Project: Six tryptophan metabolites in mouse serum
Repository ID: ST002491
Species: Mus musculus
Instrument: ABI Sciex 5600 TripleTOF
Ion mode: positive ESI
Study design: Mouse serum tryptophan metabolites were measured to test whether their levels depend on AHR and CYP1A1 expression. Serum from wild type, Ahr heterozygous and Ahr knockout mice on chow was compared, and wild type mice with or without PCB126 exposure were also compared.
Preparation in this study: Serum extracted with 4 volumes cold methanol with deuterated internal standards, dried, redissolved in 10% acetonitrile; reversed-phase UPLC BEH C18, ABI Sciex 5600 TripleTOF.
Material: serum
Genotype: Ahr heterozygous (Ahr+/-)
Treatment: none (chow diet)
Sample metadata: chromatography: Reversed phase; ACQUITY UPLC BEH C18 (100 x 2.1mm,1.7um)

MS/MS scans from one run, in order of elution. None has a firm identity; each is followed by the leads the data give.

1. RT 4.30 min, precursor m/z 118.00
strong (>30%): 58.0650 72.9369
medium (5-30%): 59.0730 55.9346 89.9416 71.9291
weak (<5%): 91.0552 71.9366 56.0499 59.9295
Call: Reads as inorganic or metal-containing ion.

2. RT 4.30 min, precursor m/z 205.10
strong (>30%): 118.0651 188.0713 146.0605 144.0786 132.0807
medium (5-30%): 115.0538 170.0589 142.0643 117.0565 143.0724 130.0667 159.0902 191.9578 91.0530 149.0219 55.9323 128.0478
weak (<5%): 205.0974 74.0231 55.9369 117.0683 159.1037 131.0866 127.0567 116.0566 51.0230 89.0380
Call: Reads as inorganic or metal-containing ion. A better scan would help confirm this.

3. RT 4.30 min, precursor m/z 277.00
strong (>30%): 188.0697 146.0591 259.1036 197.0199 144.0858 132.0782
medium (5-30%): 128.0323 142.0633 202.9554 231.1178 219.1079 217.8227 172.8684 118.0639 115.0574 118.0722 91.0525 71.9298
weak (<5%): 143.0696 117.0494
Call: Reads as inorganic or metal-containing ion. A better scan would help confirm this. The spectrum may be mixed.

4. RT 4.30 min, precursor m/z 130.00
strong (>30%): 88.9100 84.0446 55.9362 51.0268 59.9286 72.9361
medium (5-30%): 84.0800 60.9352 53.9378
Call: Reads as inorganic or metal-containing ion.

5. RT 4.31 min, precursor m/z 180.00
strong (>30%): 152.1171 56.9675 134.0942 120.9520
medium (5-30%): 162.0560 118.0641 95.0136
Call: Reads as inorganic or metal-containing ion. A better scan would help confirm this.

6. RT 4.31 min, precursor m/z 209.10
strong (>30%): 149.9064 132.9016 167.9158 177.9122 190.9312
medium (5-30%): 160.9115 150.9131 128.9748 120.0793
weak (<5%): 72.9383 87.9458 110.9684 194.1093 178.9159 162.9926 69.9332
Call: Reads as inorganic or metal-containing ion.

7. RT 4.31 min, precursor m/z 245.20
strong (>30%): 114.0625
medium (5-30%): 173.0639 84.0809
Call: Reads as inorganic or metal-containing ion. A better scan would help confirm this.

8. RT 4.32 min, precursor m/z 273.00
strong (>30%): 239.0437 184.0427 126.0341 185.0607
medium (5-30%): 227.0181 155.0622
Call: Reads as inorganic or metal-containing ion. A better scan would help confirm this.

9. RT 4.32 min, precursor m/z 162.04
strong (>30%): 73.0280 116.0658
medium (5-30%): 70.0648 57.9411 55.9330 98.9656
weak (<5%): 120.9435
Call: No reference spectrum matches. No confident formula. Fragments with one fitting formula: 73.0280 C3H5O2+.

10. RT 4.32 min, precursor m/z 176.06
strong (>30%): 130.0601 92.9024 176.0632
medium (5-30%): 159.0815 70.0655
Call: Reads as inorganic or metal-containing ion. A better scan would help confirm this.

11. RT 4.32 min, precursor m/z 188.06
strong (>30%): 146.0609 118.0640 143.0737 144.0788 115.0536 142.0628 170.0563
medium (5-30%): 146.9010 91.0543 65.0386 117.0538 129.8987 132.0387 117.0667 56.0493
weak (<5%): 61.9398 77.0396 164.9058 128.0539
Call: Reads as inorganic or metal-containing ion. A better scan would help confirm this.

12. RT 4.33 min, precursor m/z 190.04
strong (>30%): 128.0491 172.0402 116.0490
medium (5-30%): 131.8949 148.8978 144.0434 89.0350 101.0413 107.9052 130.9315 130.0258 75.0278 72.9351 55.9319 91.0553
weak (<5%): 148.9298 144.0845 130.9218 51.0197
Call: Reads as inorganic or metal-containing ion. A better scan would help confirm this.

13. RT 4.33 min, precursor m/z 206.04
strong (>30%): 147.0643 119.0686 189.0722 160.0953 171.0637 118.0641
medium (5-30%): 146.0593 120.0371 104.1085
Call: Reads as siloxane background ion. A better scan would help confirm this.

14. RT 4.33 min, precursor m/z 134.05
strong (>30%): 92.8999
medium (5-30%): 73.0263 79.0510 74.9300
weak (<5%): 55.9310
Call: Reads as inorganic or metal-containing ion. A better scan would help confirm this.

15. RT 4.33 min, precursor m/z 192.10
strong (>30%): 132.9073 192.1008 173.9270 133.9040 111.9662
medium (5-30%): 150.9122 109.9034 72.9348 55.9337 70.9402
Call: Reads as inorganic or metal-containing ion.
